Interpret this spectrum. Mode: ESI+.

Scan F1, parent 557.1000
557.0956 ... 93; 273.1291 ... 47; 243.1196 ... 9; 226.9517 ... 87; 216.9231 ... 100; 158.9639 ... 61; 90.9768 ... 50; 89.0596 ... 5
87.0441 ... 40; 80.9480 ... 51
Reads as inorganic or metal-containing ion. RT = 716 s

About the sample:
Source given for the study: environmental samples
Mass spectrometer: Q Exactive
Preparation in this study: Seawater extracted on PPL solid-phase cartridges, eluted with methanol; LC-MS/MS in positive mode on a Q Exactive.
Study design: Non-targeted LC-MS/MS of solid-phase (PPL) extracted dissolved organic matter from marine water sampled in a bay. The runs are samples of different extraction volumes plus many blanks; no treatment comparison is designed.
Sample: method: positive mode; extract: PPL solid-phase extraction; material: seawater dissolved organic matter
Data set: Marine DOM Hawaii K-Bay Survey
